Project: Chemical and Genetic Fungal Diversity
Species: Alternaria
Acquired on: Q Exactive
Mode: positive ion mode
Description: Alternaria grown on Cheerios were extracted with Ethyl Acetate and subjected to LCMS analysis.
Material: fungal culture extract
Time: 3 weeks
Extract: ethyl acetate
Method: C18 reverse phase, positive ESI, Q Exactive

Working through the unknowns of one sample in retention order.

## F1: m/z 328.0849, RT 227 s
strong (>30%): 278.048 [C13H12NO4S+ loss of CH6O2] 296.058 [C13H14NO5S+ loss of CH4O]
medium (5-30%): 100.112 [C6H14N+] 182.079 188.068 208.042 [C10H10NO2S+] 236.037 [C11H10NO3S+ loss of C3H8O3] 250.053 [C12H12NO3S+ loss of C2H6O3] 268.063 [C12H14NO4S+ loss of C2H4O2] 328.084 [C14H18NO6S+ precursor]
Annotation?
C14H18NO6S+; most likely C14H17NO6S as [M+H]+. No structure assigned.

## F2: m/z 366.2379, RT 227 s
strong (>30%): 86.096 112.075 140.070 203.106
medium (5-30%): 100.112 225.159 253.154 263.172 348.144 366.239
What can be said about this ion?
Candidate ion formulas, none certain: C19H32N3O4+, score 0.60. If right, neutral C19H31N3O4, [M+H]+. If C19H32N3O4+: peaks explained: 253.154 C13H21N2O3+, 225.159 C12H21N2O2+, 203.106 C13H15O2+, 140.070 C7H10NO2+, 112.075 C6H10NO+, 100.112 C6H14N+, 86.096 C5H12N+. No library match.

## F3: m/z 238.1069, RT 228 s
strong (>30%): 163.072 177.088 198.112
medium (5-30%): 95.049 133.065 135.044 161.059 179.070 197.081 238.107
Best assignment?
Composition C12H16NO4+; not identified further.

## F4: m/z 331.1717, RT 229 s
strong (>30%): 163.072 [C6H7N6+] 177.088 [C7H9N6+]
medium (5-30%): 172.097 [C8H14NO3+] 207.099 225.109 [C8H13N6O2+] 239.125 [C9H15N6O2+ loss of C3H8O3]
weak (<5%): 111.044 [C6H7O2+]
Which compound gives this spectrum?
Ion formula probably C12H23N6O5+.
Candidates, with the chance of each: COCN(COC)c1nc(NC=O)nc(N(COC)COC)n1 as [M+H]+ (0.08) | COCN(CO)c1nc(N(CO)COC)nc(N(CO)COC)n1 as [M+H-H2O]+ (0.06) | COCN(CO)c1nc(N(CO)CO)nc(N(COC)COC)n1 as [M+H-H2O]+ (0.03) | not listed (0.83)

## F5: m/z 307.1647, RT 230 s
strong (>30%): 72.081 [C4H10N+] 114.091 [C6H12NO+] 120.081 [C8H10N+] 166.086 [C9H12NO2+]
medium (5-30%): 142.086 [C7H12NO2+] 263.091
weak (<5%): 121.084 159.065 [C7H11O4+] 167.090 266.081
Annotation?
[M+H]+ of C16H22N2O4; a weak lead is Acetyl-valyl-phenylalanine, CC(=O)NC(C(=O)NC(Cc1ccccc1)C(=O)O)C(C)C or something close to it.
Candidates for C16H22N2O4 [M+H]+, with the chance of each: Acetyl-valyl-phenylalanine, CC(=O)NC(C(=O)NC(Cc1ccccc1)C(=O)O)C(C)C (0.55) | not listed (0.45)

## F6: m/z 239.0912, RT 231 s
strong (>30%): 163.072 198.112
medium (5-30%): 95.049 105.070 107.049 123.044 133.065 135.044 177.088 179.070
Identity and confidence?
Composition C12H15O5+; not identified further. A better scan would help confirm this. Some main peaks are unassigned, so the spectrum may be mixed.

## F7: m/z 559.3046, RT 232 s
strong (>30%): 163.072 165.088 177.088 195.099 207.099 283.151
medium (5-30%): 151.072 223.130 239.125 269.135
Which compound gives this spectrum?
Formula: undetermined. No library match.

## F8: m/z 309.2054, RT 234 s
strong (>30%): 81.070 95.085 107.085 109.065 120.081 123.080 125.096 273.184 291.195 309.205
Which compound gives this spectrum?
Losses from the precursor: H2O to 291.195, 2 H2O to 273.184. By mass alone: 125.096 C8H13O+, 123.080 C8H11O+, 120.081 C8H10N+, 109.065 C7H9O+, 107.085 C8H11+, 95.085 C7H11+, 81.070 C6H9+. Formula: undetermined. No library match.

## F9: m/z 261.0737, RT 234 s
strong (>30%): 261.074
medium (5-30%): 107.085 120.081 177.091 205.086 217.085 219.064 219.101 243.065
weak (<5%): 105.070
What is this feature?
Losses from the precursor: C2H2O to 219.064. By mass alone: 107.085 C8H11+, 105.070 C8H9+. Formula: undetermined. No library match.

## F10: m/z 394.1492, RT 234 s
strong (>30%): 203.106 [C13H15O2+]
medium (5-30%): 83.049 [C5H7O+] 100.112 137.060 [C8H9O2+] 139.039 [C7H7O3+] 179.070 [C10H11O3+] 182.079 197.080 [C10H13O4+] 291.168 305.183
Best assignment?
Ion formula probably C19H24NO8+.

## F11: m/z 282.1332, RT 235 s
strong (>30%): 69.070 [C5H9+] 79.054 [C6H7+] 97.065 [C6H9O+] 100.112 [C6H14N+] 145.065 [C10H9O+] 177.088
medium (5-30%): 85.028 [C4H5O2+] 97.028 [C5H5O2+] 135.080 [C9H11O+] 163.075 [C10H11O2+]
Best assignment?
Composition C14H20NO5+; not identified further.

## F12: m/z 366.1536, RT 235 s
strong (>30%): 100.112 139.039 [C7H7O3+] 203.106 [C13H15O2+]
medium (5-30%): 83.049 [C5H7O+] 98.060 126.055 204.110 211.144 247.096 [C14H15O4+] 330.208
What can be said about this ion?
Ion formula probably C18H24NO7+. The call may need more than this one scan.

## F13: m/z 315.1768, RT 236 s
strong (>30%): 163.072 [C6H7N6+] 177.088
medium (5-30%): 207.099 209.114 [C8H13N6O+] 239.125 [C9H15N6O2+ loss of C3H8O2]
Best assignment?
Ion formula probably C12H23N6O4+. Another ion of the same compound would help confirm this.

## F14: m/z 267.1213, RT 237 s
strong (>30%): 139.039 [C7H7O3+] 205.120 267.122 [C14H19O5+ precursor]
medium (5-30%): 81.070 [C6H9+] 82.065 83.049 [C5H7O+] 139.075 [C8H11O2+] 207.101 [C12H15O3+ loss of C2H4O2] 224.104 [C12H16O4+•] 225.112 [C12H17O4+ loss of C2H2O]
What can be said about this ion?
Ion formula probably C14H19O5+. A better scan would help confirm this.

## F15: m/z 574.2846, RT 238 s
strong (>30%): 123.117 [C9H15+] 159.065 [C7H11O4+] 216.123 [C10H18NO4+] 360.164 [C16H26NO8+] 574.286 [C27H44NO12+ precursor]
medium (5-30%): 81.070 [C6H9+] 84.081 [C5H10N+] 99.044 [C5H7O2+] 102.091 [C5H12NO+] 115.039 [C5H7O3+]
Which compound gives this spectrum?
Ion formula probably C27H44NO12+.
